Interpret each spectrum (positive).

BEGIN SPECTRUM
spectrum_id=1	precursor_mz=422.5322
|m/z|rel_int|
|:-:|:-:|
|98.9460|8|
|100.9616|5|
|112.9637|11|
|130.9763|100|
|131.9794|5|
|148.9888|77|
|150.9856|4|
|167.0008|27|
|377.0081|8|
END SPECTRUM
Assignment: Likely inorganic or metal-containing ion. Confidence 0.80. RT = 9.6 min

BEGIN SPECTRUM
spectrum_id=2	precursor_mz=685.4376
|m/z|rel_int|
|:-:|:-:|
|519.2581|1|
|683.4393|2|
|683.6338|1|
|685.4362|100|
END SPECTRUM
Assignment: The ion is C42H63NaO4P+. Another ion of the same compound would help confirm this. RT = 8.2 min

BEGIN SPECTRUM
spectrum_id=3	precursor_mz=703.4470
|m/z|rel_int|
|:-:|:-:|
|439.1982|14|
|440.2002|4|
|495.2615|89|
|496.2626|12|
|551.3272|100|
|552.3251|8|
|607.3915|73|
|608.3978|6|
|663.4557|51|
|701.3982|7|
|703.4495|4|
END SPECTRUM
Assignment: Tentative composition C42H65NaO5P+. Confidence 0.87. RT = 8.5 min.
Fragment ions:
  m/z 607.3915 C38H56O4P+ loss of C4H9NaO
  m/z 663.4557 C42H64O4P+ loss of HNaO
  m/z 703.4495 C42H65NaO5P+ precursor

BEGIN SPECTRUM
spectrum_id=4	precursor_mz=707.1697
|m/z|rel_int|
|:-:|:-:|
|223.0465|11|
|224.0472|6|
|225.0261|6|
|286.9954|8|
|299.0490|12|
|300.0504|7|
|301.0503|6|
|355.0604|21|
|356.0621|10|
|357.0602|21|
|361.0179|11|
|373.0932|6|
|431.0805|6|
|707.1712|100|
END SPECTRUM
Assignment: Ranked ion formulas (unconfirmed): C30H35N4O12S2+ (score 0.12, explains 100%). RT = 6.9 min

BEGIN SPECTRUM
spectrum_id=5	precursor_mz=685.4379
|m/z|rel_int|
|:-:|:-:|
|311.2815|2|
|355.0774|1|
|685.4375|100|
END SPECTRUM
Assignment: Tentative composition C37H67O7P2+. This scan alone may not settle the call. RT = 7.2 min

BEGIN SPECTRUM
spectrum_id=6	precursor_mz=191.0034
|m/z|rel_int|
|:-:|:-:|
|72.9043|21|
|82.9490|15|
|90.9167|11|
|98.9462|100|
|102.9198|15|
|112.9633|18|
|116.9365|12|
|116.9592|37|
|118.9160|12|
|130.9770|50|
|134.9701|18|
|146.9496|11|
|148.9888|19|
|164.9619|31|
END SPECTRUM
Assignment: Likely inorganic or metal-containing ion. Confidence 0.80. RT = 9.5 min

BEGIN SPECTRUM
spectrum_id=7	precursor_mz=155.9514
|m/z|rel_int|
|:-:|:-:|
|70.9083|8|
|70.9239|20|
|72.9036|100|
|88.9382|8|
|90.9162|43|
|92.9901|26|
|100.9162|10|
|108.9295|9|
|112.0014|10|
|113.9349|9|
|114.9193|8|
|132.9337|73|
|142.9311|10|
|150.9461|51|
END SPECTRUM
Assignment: Likely inorganic or metal-containing ion. Confidence 0.80. RT = 9.5 min

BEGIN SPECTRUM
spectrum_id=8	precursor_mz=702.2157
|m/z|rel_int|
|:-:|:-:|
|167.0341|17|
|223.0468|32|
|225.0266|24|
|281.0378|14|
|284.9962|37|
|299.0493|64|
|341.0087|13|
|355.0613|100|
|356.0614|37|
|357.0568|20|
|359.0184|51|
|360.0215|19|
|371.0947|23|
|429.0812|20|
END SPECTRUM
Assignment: Ranked ion formulas (unconfirmed): C32H36N3O15+ (score 0.13, explains 90%). RT = 6.9 min

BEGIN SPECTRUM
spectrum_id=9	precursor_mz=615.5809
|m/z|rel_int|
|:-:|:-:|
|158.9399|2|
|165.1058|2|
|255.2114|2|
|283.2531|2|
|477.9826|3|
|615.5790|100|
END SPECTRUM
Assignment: Tentative composition C38H76N2NaO2+. This scan alone may not settle the call. RT = 8.9 min

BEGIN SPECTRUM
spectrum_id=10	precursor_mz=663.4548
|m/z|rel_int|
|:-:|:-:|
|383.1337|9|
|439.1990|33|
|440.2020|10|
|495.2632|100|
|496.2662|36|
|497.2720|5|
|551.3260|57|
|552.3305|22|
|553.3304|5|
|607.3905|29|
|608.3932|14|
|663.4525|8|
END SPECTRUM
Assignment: The ion is C42H64O4P+. This scan alone may not settle the call. RT = 8.3 min

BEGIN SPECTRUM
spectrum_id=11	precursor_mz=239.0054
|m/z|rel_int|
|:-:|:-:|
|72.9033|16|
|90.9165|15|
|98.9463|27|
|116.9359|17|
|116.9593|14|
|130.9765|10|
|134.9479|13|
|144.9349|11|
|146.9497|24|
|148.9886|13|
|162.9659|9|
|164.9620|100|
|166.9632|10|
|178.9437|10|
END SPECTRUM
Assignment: Likely inorganic or metal-containing ion. Confidence 0.80. RT = 9.9 min

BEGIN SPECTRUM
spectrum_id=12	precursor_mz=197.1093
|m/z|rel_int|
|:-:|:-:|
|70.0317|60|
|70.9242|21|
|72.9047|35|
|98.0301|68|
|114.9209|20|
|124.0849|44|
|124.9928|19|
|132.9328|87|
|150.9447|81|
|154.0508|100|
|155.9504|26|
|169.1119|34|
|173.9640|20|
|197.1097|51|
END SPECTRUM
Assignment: Likely inorganic or metal-containing ion. This scan alone may not settle the call. Confidence 0.78. RT = 9.7 min

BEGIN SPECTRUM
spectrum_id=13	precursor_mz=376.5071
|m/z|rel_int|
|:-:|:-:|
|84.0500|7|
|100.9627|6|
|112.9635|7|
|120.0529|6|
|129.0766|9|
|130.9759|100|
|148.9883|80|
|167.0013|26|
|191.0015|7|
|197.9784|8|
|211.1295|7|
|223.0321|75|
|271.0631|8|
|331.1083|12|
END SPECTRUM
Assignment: Likely inorganic or metal-containing ion. This scan alone may not settle the call. Confidence 0.78. RT = 9.6 min

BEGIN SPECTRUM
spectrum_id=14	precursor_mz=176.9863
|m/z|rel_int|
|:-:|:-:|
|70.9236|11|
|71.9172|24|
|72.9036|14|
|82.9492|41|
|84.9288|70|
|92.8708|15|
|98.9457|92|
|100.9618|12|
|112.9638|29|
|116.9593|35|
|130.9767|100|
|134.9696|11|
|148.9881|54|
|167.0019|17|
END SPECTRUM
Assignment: Likely inorganic or metal-containing ion. Confidence 0.80. RT = 9.6 min

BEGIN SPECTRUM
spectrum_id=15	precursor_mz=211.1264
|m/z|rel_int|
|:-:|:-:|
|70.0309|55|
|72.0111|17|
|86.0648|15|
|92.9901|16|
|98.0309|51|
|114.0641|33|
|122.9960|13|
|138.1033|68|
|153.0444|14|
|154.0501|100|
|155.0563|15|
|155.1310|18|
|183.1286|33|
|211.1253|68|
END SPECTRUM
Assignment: No annotation. RT = 9.7 min

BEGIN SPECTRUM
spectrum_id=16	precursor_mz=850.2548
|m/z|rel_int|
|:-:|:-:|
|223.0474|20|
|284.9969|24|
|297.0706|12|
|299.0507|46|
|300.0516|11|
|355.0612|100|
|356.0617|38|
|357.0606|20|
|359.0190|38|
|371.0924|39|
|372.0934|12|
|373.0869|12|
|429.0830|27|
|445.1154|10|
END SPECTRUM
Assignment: Tentative composition C42H44NO18+. Another ion of the same compound would help confirm this. Confidence 0.76. RT = 7.7 min.
Fragment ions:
  m/z 223.0474 C10H9NO5+•
  m/z 284.9969 C6H7NO12+•
  m/z 357.0606 C18H13O8+
  m/z 371.0924 C23H15O5+
  m/z 429.0830 C21H17O10+

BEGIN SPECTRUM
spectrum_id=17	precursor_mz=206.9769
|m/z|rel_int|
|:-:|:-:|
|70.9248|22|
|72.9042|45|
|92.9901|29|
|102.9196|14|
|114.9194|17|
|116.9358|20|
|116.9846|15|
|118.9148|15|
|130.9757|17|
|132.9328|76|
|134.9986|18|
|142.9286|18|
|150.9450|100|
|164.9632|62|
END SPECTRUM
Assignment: Likely inorganic or metal-containing ion. Confidence 0.80. RT = 9.7 min

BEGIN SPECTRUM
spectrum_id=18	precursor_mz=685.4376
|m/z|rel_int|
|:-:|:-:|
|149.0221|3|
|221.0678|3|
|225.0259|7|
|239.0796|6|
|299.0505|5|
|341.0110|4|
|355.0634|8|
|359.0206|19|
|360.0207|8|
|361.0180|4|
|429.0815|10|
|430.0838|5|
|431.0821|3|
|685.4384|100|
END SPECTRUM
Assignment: Tentative composition C42H63NaO4P+. Another ion of the same compound would help confirm this. RT = 8.8 min

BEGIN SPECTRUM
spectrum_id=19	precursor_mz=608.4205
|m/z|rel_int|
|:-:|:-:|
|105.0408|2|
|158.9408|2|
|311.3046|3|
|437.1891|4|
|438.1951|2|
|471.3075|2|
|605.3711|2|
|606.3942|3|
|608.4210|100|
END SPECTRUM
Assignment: Tentative composition C31H64NO6P2+. This scan alone may not settle the call. RT = 7.9 min

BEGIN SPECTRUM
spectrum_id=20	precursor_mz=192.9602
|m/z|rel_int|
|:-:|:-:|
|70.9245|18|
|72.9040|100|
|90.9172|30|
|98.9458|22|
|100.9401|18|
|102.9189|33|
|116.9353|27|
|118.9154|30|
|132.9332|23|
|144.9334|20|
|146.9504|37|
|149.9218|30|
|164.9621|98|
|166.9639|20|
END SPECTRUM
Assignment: Likely inorganic or metal-containing ion. Confidence 0.80. RT = 9.4 min

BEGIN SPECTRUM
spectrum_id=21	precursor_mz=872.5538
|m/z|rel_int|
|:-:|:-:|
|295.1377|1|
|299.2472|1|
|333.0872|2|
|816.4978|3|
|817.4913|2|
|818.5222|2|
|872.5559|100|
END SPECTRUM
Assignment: Tentative composition C49H78NO12+. RT = 7.0 min

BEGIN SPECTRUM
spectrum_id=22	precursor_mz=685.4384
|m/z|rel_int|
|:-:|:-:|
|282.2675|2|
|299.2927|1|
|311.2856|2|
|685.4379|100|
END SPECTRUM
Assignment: Tentative composition C37H67O7P2+. This scan alone may not settle the call. RT = 7.2 min

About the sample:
Sample origin: Staphylococcus sp.
Mass spectrometer: impact HD
Preparation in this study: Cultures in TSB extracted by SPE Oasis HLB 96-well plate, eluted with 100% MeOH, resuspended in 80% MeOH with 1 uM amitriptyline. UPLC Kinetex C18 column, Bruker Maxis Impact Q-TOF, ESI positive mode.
Extract: SPE HLB, 100% MeOH elution
Medium: TSB
Setting: human skin isolate
Material: culture extract of skin isolate
Data set: Human Skin Microbiome Isolates
